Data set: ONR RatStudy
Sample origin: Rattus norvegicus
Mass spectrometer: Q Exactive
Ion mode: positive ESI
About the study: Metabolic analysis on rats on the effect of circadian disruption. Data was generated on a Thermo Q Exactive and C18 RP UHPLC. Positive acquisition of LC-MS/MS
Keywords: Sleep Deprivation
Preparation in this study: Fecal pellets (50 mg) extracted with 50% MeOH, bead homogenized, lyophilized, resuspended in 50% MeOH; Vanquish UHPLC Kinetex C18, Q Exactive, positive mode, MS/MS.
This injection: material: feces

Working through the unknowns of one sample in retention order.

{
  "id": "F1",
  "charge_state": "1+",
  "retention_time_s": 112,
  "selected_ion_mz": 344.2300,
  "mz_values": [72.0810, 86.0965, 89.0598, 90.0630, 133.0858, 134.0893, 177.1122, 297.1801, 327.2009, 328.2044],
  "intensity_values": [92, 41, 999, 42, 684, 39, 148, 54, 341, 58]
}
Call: Tentatively heptaethylene glycol, OCCOCCOCCOCCOCCOCCOCCO (C14H30O8, [M+NH4]+). Class: Organooxygen compounds.
Peak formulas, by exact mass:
m/z 327.2009 C14H31O8+
m/z 177.1122 C8H17O4+
m/z 89.0598 C4H9O2+
Ranked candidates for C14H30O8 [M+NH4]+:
heptaethylene glycol, OCCOCCOCCOCCOCCOCCOCCO: 69%
none of these: 31%

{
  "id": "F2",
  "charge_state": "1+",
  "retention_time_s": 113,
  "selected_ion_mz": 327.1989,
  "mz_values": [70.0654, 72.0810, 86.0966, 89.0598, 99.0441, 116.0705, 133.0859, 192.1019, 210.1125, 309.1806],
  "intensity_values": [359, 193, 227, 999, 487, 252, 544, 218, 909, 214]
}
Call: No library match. Formula: undetermined. Small ions: 116.0705 C5H10NO2+, 89.0598 C4H9O2+, 86.0966 C5H12N+, 72.0810 C4H10N+, 70.0654 C4H8N+.

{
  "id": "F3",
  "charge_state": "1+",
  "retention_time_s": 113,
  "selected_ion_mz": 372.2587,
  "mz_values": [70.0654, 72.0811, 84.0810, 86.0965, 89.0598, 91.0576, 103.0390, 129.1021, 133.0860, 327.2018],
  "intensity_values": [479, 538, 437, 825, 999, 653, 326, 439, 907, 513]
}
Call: Ion formula C16H38NO8+; adduct and structure open. A better scan would help confirm this.
Peak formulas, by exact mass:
m/z 327.2018 C14H31O8+
m/z 103.0390 C4H7O3+
m/z 89.0598 C4H9O2+

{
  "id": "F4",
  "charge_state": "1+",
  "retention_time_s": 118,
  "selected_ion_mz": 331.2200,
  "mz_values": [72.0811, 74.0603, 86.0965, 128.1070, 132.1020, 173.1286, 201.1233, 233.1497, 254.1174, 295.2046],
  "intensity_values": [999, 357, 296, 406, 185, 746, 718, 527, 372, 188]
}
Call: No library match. Formula: undetermined. Small ions: 86.0965 C5H12N+, 74.0603 C3H8NO+, 72.0811 C4H10N+.

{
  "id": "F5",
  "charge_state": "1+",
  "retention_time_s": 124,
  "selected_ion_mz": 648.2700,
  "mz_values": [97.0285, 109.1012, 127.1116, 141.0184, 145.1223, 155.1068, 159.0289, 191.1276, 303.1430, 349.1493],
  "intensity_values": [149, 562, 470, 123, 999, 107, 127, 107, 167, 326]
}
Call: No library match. Formula candidates: C25H46NO18+, score 0.43. Small ions: 109.1012 C8H13+.

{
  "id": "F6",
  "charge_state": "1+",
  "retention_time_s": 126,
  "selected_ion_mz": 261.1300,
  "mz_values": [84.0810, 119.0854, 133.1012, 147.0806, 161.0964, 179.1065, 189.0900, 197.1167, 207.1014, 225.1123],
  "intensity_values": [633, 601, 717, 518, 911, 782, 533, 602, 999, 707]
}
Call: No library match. Formula: undetermined. Small ions: 119.0854 C9H11+.

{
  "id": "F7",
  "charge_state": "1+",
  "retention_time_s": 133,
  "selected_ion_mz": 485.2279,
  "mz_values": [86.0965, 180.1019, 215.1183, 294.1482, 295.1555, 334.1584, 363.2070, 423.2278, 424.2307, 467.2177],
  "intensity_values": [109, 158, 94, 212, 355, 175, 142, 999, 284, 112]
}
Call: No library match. Formula candidates: C26H33N2O7+, score 0.85. Top candidate: [M+H]+ of C26H32N2O7. If C26H33N2O7+: fragments: 467.2177 C26H31N2O6+, 423.2278 C25H31N2O4+, 363.2070 C23H27N2O2+, 334.1584 C25H20N+, 295.1555 C16H23O5+, 294.1482 C19H20NO2+, 215.1183 C13H15N2O+, 180.1019 C10H14NO2+, 86.0965 C5H12N+. Mass differences fit H2O to 467.2177.

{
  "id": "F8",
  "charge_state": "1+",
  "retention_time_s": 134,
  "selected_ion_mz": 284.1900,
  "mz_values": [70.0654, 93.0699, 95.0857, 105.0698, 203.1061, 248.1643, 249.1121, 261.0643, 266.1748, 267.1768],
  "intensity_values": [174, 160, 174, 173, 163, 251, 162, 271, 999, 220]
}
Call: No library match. Formula: undetermined. Small ions: 105.0698 C8H9+, 95.0857 C7H11+, 93.0699 C7H9+, 70.0654 C4H8N+.

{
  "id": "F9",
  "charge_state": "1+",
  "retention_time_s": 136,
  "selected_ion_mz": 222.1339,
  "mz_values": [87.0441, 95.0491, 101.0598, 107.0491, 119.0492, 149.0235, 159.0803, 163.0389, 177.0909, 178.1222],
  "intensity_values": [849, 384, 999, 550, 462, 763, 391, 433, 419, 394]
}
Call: Ion formula C9H20NO5+; adduct and structure open. A better scan would help confirm this.
Peak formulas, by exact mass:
m/z 119.0492 C8H7O+
m/z 107.0491 C7H7O+
m/z 101.0598 C5H9O2+
m/z 95.0491 C6H7O+
m/z 87.0441 C4H7O2+

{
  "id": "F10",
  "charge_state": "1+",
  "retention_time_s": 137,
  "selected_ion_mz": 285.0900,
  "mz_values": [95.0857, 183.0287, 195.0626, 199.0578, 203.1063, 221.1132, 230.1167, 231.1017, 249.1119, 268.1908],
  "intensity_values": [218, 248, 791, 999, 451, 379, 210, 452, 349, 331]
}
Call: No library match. Formula: undetermined. Small ions: 95.0857 C7H11+.

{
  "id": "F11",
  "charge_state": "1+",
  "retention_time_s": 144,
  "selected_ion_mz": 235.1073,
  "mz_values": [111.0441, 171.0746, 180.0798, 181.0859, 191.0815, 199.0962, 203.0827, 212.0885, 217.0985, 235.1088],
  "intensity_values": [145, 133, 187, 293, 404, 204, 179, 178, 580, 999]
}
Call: Ion formula C12H15N2O3+; adduct and structure open. A better scan would help confirm this.
Peak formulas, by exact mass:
m/z 235.1088 C12H15N2O3+ precursor
m/z 217.0985 C12H13N2O2+
m/z 203.0827 C11H11N2O2+
m/z 191.0815 C10H11N2O2+
m/z 181.0859 C10H13O3+
m/z 111.0441 C6H7O2+

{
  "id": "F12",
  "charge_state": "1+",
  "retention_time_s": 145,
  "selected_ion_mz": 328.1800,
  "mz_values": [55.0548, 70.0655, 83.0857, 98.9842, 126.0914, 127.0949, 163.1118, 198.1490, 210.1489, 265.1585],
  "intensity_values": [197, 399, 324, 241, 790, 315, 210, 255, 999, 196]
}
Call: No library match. Formula: undetermined. Small ions: 83.0857 C6H11+, 70.0655 C4H8N+, 55.0548 C4H7+.

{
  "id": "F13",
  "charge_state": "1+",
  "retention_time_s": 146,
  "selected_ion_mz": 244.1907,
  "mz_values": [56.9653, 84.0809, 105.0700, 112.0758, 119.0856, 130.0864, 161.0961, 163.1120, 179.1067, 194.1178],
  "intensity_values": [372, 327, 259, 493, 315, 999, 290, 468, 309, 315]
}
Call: Best ion formula, uncertain: C13H26NO3+.
Peak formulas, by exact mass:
m/z 163.1120 C11H15O+
m/z 119.0856 C9H11+
m/z 105.0700 C8H9+

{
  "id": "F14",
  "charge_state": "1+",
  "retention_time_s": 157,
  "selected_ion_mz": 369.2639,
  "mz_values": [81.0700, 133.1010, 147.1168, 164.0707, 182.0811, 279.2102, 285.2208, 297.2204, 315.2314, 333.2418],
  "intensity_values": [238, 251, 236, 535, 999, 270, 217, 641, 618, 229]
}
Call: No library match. Formula: undetermined. Mass differences fit 2 H2O to 333.2418, 3 H2O to 315.2314. Small ions: 147.1168 C11H15+, 81.0700 C6H9+.

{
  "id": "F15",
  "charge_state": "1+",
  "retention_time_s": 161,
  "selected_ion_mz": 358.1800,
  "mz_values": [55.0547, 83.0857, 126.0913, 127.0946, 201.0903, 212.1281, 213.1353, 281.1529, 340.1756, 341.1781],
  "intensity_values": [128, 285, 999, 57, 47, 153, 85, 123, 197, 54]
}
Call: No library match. Formula candidates: C21H25FNO3+, score 0.24. Small ions: 83.0857 C6H11+, 55.0547 C4H7+.

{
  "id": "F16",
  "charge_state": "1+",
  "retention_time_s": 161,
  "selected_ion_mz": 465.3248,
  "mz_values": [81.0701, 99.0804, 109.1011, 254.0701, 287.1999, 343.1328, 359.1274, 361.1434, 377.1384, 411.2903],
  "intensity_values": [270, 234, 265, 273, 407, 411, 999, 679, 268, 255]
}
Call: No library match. Formula: undetermined. Small ions: 109.1011 C8H13+, 81.0701 C6H9+.

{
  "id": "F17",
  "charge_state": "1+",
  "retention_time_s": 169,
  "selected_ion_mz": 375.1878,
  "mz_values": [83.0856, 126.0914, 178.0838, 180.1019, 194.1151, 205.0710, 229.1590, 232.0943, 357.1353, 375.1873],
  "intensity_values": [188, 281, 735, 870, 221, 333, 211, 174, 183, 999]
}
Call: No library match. Formula: undetermined. Small ions: 83.0856 C6H11+.

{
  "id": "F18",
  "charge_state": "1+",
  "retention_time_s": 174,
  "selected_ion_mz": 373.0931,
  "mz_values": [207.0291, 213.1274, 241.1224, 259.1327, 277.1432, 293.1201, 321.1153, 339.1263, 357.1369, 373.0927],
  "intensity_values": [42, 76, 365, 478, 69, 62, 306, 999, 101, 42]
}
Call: Ion C19H17O8+, likely [M+H]+ of C19H16O8; structure open. Much of the strong signal is not assigned to this ion.

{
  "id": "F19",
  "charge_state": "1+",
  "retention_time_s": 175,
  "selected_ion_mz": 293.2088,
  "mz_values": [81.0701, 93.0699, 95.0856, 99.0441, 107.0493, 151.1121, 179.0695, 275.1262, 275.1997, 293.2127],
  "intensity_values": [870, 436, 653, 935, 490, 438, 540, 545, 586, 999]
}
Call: Best ion formula, uncertain: C18H29O3+. A better scan would help confirm this.
Peak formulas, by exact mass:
m/z 293.2127 C18H29O3+ precursor
m/z 275.1997 C18H27O2+
m/z 179.0695 C10H11O3+
m/z 151.1121 C10H15O+
m/z 107.0493 C7H7O+
m/z 99.0441 C5H7O2+
m/z 95.0856 C7H11+
m/z 93.0699 C7H9+
m/z 81.0701 C6H9+

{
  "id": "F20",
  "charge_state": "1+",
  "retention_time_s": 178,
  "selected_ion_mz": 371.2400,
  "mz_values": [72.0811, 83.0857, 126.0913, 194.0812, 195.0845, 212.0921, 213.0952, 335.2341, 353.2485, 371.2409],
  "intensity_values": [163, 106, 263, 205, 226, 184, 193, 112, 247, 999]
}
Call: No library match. Formula: undetermined. Small ions: 83.0857 C6H11+, 72.0811 C4H10N+.

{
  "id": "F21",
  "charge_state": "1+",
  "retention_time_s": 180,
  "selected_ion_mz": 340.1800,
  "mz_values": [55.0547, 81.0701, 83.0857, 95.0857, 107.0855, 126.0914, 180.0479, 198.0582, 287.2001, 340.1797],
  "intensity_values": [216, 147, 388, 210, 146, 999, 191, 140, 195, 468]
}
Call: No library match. Formula: undetermined. Small ions: 107.0855 C8H11+, 95.0857 C7H11+, 83.0857 C6H11+, 81.0701 C6H9+, 55.0547 C4H7+.

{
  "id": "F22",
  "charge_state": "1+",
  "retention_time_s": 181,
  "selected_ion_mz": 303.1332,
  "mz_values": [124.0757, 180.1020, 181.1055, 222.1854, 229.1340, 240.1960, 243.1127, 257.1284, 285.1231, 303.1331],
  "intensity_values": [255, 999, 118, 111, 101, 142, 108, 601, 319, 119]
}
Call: Ion C16H19N2O4+, likely [M+H]+ of C16H18N2O4; structure open.
Peak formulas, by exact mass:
m/z 303.1331 C16H19N2O4+ precursor
m/z 285.1231 C16H17N2O3+
m/z 257.1284 C15H17N2O2+
m/z 243.1127 C14H15N2O2+
m/z 229.1340 C14H17N2O+
m/z 180.1020 C10H14NO2+
m/z 124.0757 C7H10NO+

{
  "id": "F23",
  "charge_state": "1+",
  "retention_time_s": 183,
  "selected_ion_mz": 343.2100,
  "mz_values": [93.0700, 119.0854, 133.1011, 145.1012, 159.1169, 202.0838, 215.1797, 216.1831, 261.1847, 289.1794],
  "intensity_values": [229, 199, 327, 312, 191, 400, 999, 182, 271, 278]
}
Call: Ion C18H31O6+, likely [M+H]+ of C18H30O6; structure open. A better scan would help confirm this.
Peak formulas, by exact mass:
m/z 289.1794 C18H25O3+
m/z 261.1847 C17H25O2+
m/z 215.1797 C16H23+
m/z 159.1169 C12H15+
m/z 145.1012 C11H13+
m/z 119.0854 C9H11+
m/z 93.0700 C7H9+

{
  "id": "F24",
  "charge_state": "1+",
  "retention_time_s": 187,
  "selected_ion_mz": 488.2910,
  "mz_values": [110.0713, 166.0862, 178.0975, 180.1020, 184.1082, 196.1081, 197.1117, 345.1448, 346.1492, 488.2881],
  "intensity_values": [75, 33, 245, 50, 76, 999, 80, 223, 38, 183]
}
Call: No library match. Formula candidates: C30H38N3O3+, score 0.13.

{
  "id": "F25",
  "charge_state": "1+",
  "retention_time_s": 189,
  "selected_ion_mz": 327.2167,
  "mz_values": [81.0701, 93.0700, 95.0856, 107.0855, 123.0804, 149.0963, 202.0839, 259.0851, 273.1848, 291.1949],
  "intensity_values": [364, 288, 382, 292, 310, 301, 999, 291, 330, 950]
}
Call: Ion C18H31O5+, likely [M+H]+ of C18H30O5; structure open.
Peak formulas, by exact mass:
m/z 291.1949 C18H27O3+
m/z 273.1848 C18H25O2+
m/z 149.0963 C10H13O+
m/z 123.0804 C8H11O+
m/z 107.0855 C8H11+
m/z 95.0856 C7H11+
m/z 93.0700 C7H9+
m/z 81.0701 C6H9+

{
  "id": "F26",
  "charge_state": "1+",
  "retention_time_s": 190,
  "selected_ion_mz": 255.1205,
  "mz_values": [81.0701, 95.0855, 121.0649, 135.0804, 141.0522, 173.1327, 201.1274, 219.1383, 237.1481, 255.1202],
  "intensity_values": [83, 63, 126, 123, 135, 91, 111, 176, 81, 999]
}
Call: Ion C11H20NaO5+, likely [M+Na]+ of C11H20O5; structure open.
Peak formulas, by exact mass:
m/z 255.1202 C11H20NaO5+ precursor
m/z 141.0522 C5H10NaO3+
m/z 135.0804 C9H11O+
m/z 121.0649 C8H9O+
m/z 95.0855 C7H11+
m/z 81.0701 C6H9+

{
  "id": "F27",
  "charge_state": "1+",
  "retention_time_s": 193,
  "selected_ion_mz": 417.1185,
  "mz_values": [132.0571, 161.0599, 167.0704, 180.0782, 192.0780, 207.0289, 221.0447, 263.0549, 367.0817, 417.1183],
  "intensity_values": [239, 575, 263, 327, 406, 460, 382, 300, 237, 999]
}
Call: [M+H]+ of C21H20O9; a weak lead is Clemiscosin D, COc1cc(C2Oc3c(c(OC)cc4ccc(=O)oc34)OC2CO)cc(OC)c1O or something close to it.
Peak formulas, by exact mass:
m/z 417.1183 C21H21O9+ precursor
m/z 367.0817 C20H15O7+
m/z 263.0549 C13H11O6+
m/z 221.0447 C11H9O5+
m/z 207.0289 C10H7O5+
m/z 192.0780 C11H12O3+•
m/z 180.0782 C10H12O3+•
m/z 167.0704 C9H11O3+
m/z 161.0599 C10H9O2+
m/z 132.0571 C9H8O+•
Ranked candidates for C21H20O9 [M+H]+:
Cleomiscosin C, COc1cc(C2Oc3c(OC)cc4ccc(=O)oc4c3OC2CO)cc(OC)c1O: 14%
Clemiscosin D, COc1cc(C2Oc3c(c(OC)cc4ccc(=O)oc34)OC2CO)cc(OC)c1O: 7%
Aleuritin, COc1cc(C2Oc3c(OC)cc4oc(=O)ccc4c3OC2CO)cc(OC)c1O: 4%
none of these: 75%

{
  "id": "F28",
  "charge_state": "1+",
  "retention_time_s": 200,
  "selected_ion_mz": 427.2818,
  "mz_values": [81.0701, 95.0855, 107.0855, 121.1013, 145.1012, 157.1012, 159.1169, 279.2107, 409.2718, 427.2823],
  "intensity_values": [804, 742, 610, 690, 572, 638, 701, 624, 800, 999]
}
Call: Best ion formula, uncertain: C27H39O4+.
Peak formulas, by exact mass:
m/z 427.2823 C27H39O4+ precursor
m/z 409.2718 C27H37O3+
m/z 279.2107 C21H27+
m/z 159.1169 C12H15+
m/z 157.1012 C12H13+
m/z 145.1012 C11H13+
m/z 107.0855 C8H11+
m/z 95.0855 C7H11+
m/z 81.0701 C6H9+

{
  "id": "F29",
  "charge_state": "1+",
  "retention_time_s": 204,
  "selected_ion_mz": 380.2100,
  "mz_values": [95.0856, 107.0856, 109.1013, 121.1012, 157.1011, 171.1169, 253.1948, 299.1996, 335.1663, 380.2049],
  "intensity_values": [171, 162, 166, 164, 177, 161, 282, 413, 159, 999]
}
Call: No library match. Formula: undetermined. Small ions: 171.1169 C13H15+, 157.1011 C12H13+, 109.1013 C8H13+, 107.0856 C8H11+, 95.0856 C7H11+.

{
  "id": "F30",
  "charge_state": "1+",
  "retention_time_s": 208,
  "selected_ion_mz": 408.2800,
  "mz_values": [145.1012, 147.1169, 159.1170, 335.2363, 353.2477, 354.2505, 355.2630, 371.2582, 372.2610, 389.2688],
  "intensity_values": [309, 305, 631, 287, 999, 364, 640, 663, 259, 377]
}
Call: [M+H]+ of C24H38O5; a weak lead is CC(CCC(=O)O)C1CCC2C3C(=O)C(O)C4CC(O)CCC4(C)C3CCC12C or something close to it. Class: Steroids and steroid derivatives. The selected precursor is its M+1 isotope peak.
